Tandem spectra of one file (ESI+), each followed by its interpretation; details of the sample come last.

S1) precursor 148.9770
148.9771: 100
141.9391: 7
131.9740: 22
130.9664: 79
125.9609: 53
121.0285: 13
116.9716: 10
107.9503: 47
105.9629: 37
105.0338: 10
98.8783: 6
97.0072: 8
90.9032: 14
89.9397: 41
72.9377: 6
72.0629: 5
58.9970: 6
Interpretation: Likely inorganic or metal-containing ion. It comes off at 52 s.

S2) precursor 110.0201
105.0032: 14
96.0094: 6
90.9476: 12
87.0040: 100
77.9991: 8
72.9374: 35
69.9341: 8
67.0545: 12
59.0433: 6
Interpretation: Reads as magnesium adduct ion (MgC2H4N3O+). A better scan would help confirm this. It comes off at 124 s.

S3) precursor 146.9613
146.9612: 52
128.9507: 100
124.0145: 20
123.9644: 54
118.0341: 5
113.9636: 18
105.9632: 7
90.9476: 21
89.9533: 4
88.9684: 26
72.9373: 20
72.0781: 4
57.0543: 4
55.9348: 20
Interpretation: Likely inorganic or metal-containing ion. It comes off at 18 s.

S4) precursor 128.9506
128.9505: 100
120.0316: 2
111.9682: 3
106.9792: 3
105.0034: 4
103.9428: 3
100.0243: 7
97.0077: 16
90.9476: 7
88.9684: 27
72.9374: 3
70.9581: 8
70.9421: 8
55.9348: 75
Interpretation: Likely inorganic or metal-containing ion. It comes off at 38 s.

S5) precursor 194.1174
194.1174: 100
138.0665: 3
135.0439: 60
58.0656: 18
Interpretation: Tentatively (4-carboxyphenyl)methyl-trimethylazanium, C[N+](C)(C)Cc1ccc(C(=O)O)cc1 or a related isomer (C11H16NO2, [M]+). It comes off at 33 s.
Annotated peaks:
- 58.0656 C3H8N+
- 135.0439 C8H7O2+ (C3H9N lost)
- 194.1174 precursor
Possible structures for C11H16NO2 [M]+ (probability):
- (4-carboxyphenyl)methyl-trimethylazanium, C[N+](C)(C)Cc1ccc(C(=O)O)cc1: 0.35
- (3-carboxyphenyl)methyl-trimethylazanium, C[N+](C)(C)Cc1cccc(C(=O)O)c1: 0.06
- other: 0.59

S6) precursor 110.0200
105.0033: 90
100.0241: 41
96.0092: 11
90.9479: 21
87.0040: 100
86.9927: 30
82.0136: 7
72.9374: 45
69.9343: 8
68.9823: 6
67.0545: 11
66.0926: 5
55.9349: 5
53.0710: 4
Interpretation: Reads as magnesium adduct ion (MgC2H4N3O+). A better scan would help confirm this. It comes off at 36 s.

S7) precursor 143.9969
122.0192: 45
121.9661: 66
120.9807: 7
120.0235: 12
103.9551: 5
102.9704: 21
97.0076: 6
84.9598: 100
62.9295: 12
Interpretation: Likely inorganic or metal-containing ion. A better scan would help confirm this. It comes off at 74 s.

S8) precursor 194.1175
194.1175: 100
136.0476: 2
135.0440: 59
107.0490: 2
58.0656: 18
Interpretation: C11H16NO2+; most likely C11H16NO2 as [M]+. No structure assigned. It comes off at 124 s.
Annotated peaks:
- 58.0656 C3H8N+
- 135.0440 C8H7O2+ (C3H9N lost)
- 194.1175 precursor
Possible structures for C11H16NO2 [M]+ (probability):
- (4-carboxyphenyl)methyl-trimethylazanium, C[N+](C)(C)Cc1ccc(C(=O)O)cc1: 0.54
- (3-carboxyphenyl)methyl-trimethylazanium, C[N+](C)(C)Cc1cccc(C(=O)O)c1: 0.06
- other: 0.40

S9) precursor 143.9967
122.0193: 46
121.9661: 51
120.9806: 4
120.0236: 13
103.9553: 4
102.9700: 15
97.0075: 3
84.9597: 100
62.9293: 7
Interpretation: Likely inorganic or metal-containing ion. A better scan would help confirm this. It comes off at 43 s.

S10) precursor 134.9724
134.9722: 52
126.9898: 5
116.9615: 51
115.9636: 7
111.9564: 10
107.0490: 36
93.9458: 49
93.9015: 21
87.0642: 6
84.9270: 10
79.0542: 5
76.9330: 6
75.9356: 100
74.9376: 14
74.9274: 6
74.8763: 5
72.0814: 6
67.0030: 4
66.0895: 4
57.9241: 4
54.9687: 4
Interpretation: Likely inorganic or metal-containing ion. It comes off at 15 s.

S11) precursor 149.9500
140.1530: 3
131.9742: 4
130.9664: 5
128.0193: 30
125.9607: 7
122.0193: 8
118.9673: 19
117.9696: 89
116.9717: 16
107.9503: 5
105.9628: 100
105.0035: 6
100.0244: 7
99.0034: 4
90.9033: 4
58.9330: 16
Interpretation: Likely inorganic or metal-containing ion. It comes off at 14 s.

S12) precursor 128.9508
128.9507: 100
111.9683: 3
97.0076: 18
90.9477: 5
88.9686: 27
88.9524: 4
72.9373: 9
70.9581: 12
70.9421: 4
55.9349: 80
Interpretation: Likely inorganic or metal-containing ion. It comes off at 100 s.

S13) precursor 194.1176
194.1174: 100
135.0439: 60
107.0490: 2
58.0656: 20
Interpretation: C11H16NO2+; most likely C11H16NO2 as [M]+. No structure assigned. It comes off at 93 s.
Annotated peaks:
- 58.0656 C3H8N+
- 135.0439 C8H7O2+ (C3H9N lost)
- 194.1174 precursor
Possible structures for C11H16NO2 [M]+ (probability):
- (4-carboxyphenyl)methyl-trimethylazanium, C[N+](C)(C)Cc1ccc(C(=O)O)cc1: 0.54
- (3-carboxyphenyl)methyl-trimethylazanium, C[N+](C)(C)Cc1cccc(C(=O)O)c1: 0.06
- other: 0.40

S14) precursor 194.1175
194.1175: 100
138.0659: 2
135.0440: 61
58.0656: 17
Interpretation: Ion formula probably C11H16NO2+. It comes off at 63 s.
Annotated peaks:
- 58.0656 C3H8N+
- 135.0440 C8H7O2+ (C3H9N lost)
- 194.1175 precursor
Possible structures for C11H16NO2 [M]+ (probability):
- (3-carboxyphenyl)methyl-trimethylazanium, C[N+](C)(C)Cc1cccc(C(=O)O)c1: 0.28
- (4-carboxyphenyl)methyl-trimethylazanium, C[N+](C)(C)Cc1ccc(C(=O)O)cc1: 0.05
- other: 0.67

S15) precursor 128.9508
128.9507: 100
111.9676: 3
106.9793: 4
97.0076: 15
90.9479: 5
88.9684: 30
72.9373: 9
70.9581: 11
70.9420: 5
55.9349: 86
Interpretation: Likely inorganic or metal-containing ion. It comes off at 68 s.

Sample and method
MS platform: Q Exactive
Study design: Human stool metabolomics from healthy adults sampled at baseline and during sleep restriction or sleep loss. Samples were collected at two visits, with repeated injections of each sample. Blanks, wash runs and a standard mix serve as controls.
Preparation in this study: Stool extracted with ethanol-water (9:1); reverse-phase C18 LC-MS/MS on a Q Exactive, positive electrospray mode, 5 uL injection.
Run type: standard
Extract: methanol-water (1:1)
Material: six sulfonamide standard mix
Method: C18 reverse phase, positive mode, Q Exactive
Project: ONR Primary - Stool
Repository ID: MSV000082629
